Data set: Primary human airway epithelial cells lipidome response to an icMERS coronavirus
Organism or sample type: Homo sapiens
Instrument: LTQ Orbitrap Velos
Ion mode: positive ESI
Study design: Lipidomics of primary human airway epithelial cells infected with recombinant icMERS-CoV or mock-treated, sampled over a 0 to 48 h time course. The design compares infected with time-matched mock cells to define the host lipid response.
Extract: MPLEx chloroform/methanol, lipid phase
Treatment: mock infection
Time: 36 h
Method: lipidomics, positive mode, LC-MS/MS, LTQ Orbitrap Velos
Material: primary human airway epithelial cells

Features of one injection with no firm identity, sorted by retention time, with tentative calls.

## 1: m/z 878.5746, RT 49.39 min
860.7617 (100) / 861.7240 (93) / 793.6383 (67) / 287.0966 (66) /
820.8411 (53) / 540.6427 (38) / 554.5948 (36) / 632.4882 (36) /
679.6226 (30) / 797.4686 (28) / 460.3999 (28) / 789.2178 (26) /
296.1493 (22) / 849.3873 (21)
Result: Best ion formula, uncertain: C45H85NO13P+.

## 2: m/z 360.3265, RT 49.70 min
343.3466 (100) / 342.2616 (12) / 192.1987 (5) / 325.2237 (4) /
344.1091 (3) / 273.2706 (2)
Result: Best ion formula, uncertain: C24H42NO+. This scan alone may not settle the call. Much of the strong signal is not assigned to this ion.

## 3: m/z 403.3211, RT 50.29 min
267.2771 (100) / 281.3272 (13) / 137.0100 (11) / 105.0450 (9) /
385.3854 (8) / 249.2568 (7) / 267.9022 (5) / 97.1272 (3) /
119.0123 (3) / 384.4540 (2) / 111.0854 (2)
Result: Composition C26H43O3+; not identified further. This scan alone may not settle the call. Much of the strong signal is not assigned to this ion.

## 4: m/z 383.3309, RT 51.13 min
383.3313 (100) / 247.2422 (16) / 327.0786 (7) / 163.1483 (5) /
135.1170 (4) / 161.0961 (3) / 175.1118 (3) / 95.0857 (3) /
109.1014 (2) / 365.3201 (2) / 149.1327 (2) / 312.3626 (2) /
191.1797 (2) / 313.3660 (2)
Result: Tentatively CC(C)CCCC(C)C1CCC2C3=CC=C4CC(=O)CCC4(C)C3CCC21C (C27H42O, [M+H]+). Estimated probability 0.63.
Possible structures for C27H42O [M+H]+ (probability): 0.63 CC(C)CCCC(C)C1CCC2C3=CC=C4CC(=O)CCC4(C)C3CCC21C; 0.10 3,5-cholestadien-7-one, CC(C)CCCC(C)C1CCC2C3C(=O)C=C4C=CCCC4(C)C3CCC12C; 0.27 something else
Fragment ions: m/z 95.0857 C7H11+; m/z 109.1014 C8H13+; m/z 135.1170 C10H15+; m/z 149.1327 C11H17+; m/z 161.0961 C11H13O+; m/z 163.1483 C12H19+; m/z 175.1118 C12H15O+; m/z 191.1797 C14H23+; m/z 247.2422 C18H31+; m/z 365.3201 C27H41+ (loss of H2O); m/z 383.3313 C27H43O+ precursor

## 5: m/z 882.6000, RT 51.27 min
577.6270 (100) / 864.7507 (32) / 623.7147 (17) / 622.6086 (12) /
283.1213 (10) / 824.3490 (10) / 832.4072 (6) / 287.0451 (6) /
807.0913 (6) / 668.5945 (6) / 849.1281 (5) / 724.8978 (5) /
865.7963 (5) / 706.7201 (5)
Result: Best ion formula, uncertain: C52H85NO8P+.

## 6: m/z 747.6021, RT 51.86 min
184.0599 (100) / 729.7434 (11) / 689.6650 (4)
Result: Candidate ion formulas, none certain: C41H84N2O7P+ (score 0.14, explains 50%). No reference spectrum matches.

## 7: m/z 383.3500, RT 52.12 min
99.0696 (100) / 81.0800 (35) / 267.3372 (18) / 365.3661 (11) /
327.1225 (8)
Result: Composition C24H47O3+; not identified further. This scan alone may not settle the call. Much of the strong signal is not assigned to this ion.

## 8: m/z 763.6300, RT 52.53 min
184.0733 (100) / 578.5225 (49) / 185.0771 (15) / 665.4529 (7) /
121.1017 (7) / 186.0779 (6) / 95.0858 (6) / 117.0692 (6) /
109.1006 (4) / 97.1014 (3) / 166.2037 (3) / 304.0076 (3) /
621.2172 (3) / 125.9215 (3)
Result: Best ion formula, uncertain: C42H88N2O7P+. Estimated probability 0.68.
Fragment ions: m/z 95.0858 C7H11+; m/z 109.1006 C8H13+; m/z 117.0692 C9H9+; m/z 121.1017 C9H13+; m/z 184.0733 C5H15NO4P+

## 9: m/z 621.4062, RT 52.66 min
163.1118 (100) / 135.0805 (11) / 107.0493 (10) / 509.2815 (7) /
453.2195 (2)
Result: Small ions: 107.0493 C7H7O+. Candidate ion formulas, none certain: C39H58O4P+ (score 0.33, explains 100%). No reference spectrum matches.

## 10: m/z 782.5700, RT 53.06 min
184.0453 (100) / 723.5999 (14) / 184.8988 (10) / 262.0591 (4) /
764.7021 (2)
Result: Best ion formula, uncertain: C44H81NO8P+.

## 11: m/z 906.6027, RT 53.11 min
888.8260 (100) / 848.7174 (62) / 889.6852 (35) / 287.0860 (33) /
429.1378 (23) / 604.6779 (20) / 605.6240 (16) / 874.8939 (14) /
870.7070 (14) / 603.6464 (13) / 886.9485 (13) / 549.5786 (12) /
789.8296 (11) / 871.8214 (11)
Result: Best ion formula, uncertain: C47H89NO13P+. This ion alone may not settle the call. Much of the strong signal is not assigned to this ion.

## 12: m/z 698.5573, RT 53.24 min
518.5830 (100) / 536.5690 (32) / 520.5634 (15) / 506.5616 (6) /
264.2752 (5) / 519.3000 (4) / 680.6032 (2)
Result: Composition C40H76NO8+; not identified further. This scan alone may not settle the call.

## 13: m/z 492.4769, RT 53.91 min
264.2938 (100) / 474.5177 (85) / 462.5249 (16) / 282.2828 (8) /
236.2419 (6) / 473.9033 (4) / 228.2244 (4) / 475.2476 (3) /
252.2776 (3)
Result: Composition C32H62NO2+; not identified further. This scan alone may not settle the call. Much of the strong signal is not assigned to this ion.

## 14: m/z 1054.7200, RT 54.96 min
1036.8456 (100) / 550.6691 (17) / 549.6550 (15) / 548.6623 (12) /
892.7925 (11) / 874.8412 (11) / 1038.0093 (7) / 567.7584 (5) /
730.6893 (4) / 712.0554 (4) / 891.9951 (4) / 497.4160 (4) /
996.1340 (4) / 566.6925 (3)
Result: Best ion formula, uncertain: C54H102NO18+. The selected precursor is its M+2 isotope peak.

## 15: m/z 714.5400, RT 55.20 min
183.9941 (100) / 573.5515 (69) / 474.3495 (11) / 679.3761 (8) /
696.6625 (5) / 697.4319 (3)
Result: Candidate ion formulas, none certain: C40H77NO7P+ (score 0.20, explains 72%); C38H78NNaO7P+ (score 0.11, explains 68%). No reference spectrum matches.

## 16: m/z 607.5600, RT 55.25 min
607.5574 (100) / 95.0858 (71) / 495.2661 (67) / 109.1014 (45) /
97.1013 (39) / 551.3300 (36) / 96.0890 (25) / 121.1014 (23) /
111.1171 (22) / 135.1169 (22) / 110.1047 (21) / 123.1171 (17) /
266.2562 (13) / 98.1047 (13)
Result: Small ions: 135.1169 C10H15+, 123.1171 C9H15+, 121.1014 C9H13+, 111.1171 C8H15+, 109.1014 C8H13+, 97.1013 C7H13+, 95.0858 C7H11+. No formula scored well. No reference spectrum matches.

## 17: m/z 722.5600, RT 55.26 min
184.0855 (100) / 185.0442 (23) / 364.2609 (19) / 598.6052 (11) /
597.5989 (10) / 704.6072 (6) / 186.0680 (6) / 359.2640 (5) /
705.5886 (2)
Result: Candidate ion formulas, none certain: C39H82NO6P2+ (score 0.20, explains 89%). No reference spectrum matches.

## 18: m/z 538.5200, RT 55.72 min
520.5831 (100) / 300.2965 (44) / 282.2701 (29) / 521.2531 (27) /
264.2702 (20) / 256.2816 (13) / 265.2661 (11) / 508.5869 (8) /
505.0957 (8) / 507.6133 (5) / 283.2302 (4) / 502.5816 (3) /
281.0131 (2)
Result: Best ion formula, uncertain: C34H68NO3+.

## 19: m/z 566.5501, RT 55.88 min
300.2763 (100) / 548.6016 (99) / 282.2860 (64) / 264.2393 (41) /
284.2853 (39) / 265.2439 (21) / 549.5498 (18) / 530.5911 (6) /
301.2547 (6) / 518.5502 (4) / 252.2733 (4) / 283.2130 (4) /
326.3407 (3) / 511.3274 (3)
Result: Best ion formula, uncertain: C36H72NO3+.

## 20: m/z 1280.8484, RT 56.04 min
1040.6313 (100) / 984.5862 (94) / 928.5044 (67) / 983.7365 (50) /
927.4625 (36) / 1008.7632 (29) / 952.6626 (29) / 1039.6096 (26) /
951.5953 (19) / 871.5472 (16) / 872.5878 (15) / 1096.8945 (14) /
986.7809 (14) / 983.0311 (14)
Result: Best ion formula, uncertain: C65H122N3O21+. This ion alone may not settle the call. Estimated probability 0.65.
Fragment ions: m/z 872.5878 C45H82N3O13+; m/z 928.5044 C42H76N2O20+•; m/z 984.5862 C46H86N3O19+; m/z 986.7809 C51H108N3O14+; m/z 1039.6096 C51H91O21+

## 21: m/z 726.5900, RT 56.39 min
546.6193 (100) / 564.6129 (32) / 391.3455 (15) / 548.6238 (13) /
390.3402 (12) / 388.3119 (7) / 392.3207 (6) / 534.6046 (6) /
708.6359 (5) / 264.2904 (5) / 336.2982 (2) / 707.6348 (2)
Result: Composition C42H80NO8+; not identified further. This scan alone may not settle the call. Much of the strong signal is not assigned to this ion.

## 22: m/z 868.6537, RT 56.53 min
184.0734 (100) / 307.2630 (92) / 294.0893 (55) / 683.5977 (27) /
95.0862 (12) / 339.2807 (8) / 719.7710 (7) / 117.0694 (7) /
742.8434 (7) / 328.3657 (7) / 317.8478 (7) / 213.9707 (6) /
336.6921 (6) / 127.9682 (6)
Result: Small ions: 117.0694 C9H9+, 95.0862 C7H11+. No formula scored well. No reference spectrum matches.

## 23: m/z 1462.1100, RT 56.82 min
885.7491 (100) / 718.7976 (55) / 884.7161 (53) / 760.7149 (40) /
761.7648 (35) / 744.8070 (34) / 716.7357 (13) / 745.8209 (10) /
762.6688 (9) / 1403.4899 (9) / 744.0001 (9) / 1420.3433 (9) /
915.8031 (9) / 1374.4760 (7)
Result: Best ion formula, uncertain: C82H159O16P2+. Much of the strong signal is not assigned to this ion.

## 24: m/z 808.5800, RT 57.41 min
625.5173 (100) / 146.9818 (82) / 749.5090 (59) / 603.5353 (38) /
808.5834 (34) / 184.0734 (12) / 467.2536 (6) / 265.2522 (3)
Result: Best ion formula, uncertain: C44H84NNaO8P+. Estimated probability 0.64.
Fragment ions: m/z 146.9818 C2H5NaO4P+; m/z 467.2536 C23H41NaO6P+; m/z 749.5090 C41H75NaO8P+ (loss of C3H9N); m/z 808.5834 C44H84NNaO8P+ precursor

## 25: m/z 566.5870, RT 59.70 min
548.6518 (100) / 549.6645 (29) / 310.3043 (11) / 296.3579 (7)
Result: Composition C37H76NO2+; not identified further. This scan alone may not settle the call.

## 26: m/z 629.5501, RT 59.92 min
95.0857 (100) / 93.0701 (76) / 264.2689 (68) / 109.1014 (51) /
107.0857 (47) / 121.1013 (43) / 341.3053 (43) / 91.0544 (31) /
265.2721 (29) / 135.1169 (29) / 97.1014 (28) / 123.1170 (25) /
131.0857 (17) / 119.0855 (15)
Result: Small ions: 135.1169 C10H15+, 131.0857 C10H11+, 123.1170 C9H15+, 121.1013 C9H13+, 119.0855 C9H11+, 109.1014 C8H13+, 107.0857 C8H11+, 97.1014 C7H13+, 95.0857 C7H11+, 93.0701 C7H9+, 91.0544 C7H7+. Often a marker: 91.0544 (benzyl or tropylium); isomers are possible. No formula scored well. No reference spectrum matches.

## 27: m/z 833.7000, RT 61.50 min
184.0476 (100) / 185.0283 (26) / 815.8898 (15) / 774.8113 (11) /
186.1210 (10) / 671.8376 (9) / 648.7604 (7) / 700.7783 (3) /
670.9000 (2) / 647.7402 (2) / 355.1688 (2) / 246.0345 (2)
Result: Best ion formula, uncertain: C47H96N2O7P+. The selected precursor is its M+2 isotope peak. Estimated probability 0.51.

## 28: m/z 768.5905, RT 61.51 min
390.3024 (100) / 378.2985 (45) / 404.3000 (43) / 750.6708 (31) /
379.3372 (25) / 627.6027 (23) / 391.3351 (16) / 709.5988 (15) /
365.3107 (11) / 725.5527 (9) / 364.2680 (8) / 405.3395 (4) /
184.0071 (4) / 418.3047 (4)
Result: Best ion formula, uncertain: C44H83NO7P+. Estimated probability 0.71.
Fragment ions: m/z 379.3372 C28H43+; m/z 390.3024 C24H40NO3+

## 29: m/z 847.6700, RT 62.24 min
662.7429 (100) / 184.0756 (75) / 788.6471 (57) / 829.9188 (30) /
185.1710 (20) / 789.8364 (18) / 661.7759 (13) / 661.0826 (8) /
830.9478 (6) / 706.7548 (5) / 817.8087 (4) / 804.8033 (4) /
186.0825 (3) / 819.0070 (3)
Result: Best ion formula, uncertain: C50H92N2O6P+. Much of the strong signal is not assigned to this ion.
